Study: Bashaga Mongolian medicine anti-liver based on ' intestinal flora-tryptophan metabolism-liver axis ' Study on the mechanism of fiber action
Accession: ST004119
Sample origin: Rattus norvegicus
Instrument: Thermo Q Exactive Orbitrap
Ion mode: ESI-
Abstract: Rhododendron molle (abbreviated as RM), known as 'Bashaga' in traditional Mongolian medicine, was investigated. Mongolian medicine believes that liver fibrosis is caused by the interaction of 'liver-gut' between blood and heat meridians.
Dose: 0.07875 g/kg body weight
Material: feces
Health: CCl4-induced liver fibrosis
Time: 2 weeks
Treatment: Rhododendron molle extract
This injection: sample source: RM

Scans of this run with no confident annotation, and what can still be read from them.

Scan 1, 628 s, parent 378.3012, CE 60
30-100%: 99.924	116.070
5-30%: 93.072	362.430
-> Ion formula probably C23H40NO3-.

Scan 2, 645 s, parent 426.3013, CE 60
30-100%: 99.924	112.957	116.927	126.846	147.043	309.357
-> Ion formula probably C27H40NO3-. Much of the strong signal is not assigned to this ion.

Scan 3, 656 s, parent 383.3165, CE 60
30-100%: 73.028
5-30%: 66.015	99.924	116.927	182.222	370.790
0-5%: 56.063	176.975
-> Ion formula probably C23H43O4-. A better scan would help confirm this.

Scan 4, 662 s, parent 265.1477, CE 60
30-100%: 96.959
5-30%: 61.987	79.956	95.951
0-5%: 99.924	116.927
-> Ion formula probably C12H25O4S-. This spectrum alone may not be enough to confirm it.

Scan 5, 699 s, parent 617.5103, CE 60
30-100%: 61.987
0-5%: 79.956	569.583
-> Reads as inorganic or metal-containing ion.

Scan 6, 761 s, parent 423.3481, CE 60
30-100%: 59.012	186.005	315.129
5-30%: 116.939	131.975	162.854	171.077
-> Ion formula probably C26H47O4-. A better scan would help confirm this. Much of the strong signal is not assigned to this ion.

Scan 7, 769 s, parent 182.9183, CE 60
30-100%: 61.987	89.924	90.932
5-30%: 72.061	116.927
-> Reads as inorganic or metal-containing ion.
